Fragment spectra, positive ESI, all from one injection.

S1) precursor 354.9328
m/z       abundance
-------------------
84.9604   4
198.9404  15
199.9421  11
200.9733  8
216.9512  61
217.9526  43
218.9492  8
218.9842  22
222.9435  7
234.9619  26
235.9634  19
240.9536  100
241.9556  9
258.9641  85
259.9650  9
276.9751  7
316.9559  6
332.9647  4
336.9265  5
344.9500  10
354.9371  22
Reads as inorganic or metal-containing ion. Estimated probability 0.80. RT 1.3 min.

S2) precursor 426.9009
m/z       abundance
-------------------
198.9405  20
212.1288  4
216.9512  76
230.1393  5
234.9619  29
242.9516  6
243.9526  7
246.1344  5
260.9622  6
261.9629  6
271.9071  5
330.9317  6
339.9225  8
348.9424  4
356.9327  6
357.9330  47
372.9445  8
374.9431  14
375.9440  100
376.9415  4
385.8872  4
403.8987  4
Reads as inorganic or metal-containing ion. Estimated probability 0.80. RT 1.2 min.

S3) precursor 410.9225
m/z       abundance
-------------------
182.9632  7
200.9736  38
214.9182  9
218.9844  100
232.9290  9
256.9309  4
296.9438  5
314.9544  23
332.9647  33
Reads as inorganic or metal-containing ion. Estimated probability 0.80. RT 1.2 min.

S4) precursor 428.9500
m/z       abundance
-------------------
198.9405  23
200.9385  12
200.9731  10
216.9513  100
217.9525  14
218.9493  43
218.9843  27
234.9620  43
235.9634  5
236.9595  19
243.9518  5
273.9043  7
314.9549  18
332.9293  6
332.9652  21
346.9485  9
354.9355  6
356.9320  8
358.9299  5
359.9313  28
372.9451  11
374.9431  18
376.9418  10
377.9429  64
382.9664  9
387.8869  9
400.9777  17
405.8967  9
Reads as inorganic or metal-containing ion. Estimated probability 0.80. RT 1.3 min.

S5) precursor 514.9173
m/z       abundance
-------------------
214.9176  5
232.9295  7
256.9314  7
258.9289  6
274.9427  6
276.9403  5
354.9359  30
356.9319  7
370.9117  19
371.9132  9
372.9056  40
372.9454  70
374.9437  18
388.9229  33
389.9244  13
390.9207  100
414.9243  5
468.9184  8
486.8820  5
Reads as inorganic or metal-containing ion. Estimated probability 0.80. RT 1.2 min.

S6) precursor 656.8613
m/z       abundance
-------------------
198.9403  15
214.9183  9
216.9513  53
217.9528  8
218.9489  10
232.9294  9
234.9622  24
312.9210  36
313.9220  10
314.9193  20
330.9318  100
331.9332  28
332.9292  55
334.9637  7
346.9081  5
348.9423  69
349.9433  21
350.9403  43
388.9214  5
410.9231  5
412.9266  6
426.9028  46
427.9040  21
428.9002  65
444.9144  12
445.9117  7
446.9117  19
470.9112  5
Reads as inorganic or metal-containing ion. Estimated probability 0.80. RT 1.2 min.

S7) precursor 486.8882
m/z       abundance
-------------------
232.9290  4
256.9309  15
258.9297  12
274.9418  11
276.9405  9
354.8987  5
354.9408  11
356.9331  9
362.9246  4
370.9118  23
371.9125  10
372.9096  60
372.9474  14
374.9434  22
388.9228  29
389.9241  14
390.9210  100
Reads as inorganic or metal-containing ion. Estimated probability 0.80. RT 1.2 min.

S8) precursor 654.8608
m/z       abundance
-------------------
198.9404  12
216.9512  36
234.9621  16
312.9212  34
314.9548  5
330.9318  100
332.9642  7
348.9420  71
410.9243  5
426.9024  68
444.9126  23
Reads as inorganic or metal-containing ion. Estimated probability 0.80. RT 1.3 min.

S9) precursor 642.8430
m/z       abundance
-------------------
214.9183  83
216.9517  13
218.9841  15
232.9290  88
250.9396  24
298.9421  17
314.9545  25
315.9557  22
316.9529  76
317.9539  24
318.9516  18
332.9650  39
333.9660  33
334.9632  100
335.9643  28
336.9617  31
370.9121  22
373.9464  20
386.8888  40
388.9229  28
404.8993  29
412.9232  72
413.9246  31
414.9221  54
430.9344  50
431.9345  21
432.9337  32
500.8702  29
Reads as inorganic or metal-containing ion. Estimated probability 0.80. RT 1.2 min.

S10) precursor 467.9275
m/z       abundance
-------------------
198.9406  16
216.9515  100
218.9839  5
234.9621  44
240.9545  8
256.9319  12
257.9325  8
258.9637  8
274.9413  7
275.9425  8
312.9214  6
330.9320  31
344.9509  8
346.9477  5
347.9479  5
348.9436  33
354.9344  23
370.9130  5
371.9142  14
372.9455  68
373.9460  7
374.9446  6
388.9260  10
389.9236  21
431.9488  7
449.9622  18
Reads as inorganic or metal-containing ion. Estimated probability 0.65. RT 1.3 min.

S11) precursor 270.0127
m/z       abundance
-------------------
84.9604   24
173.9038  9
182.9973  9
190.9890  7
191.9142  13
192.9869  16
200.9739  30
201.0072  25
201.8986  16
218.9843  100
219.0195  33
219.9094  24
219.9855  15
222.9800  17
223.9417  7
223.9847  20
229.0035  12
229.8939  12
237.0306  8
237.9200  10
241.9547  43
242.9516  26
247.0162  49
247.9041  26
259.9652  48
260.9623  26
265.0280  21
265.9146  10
Reads as inorganic or metal-containing ion. Estimated probability 0.80. RT 1.3 min.

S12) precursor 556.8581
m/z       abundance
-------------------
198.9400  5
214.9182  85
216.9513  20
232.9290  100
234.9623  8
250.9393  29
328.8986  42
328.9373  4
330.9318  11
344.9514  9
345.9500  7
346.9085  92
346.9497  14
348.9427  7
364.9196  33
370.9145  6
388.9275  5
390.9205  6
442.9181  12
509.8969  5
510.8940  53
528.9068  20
Reads as inorganic or metal-containing ion. Estimated probability 0.80. RT 1.2 min.

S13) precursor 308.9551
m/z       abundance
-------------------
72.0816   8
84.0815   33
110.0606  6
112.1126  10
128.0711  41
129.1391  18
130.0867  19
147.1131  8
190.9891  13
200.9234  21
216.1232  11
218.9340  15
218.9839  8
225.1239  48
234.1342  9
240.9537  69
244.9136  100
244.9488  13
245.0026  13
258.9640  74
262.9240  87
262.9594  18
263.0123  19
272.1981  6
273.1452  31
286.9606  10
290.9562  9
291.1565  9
By mass alone: 84.0815 C5H10N+, 72.0816 C4H10N+. RT 1.3 min.

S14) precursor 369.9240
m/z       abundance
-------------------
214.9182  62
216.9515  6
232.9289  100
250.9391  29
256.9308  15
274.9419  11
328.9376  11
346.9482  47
Reads as inorganic or metal-containing ion. Estimated probability 0.80. RT 1.2 min.

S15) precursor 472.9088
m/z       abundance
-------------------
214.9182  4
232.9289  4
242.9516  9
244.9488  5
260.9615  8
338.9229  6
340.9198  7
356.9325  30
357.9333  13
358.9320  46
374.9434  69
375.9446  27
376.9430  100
Reads as inorganic or metal-containing ion. Estimated probability 0.80. RT 1.2 min.

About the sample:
Source given for the study: cereal vinegar sediment (food)
Instrument: Q Exactive HF-X
Material: cereal vinegar sediment
Extract: 80% methanol
Method: positive mode, HSS T3, Q Exactive HF-X
Dataset: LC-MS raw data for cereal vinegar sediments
Keywords: cereal vinegar sediment, LC-MS
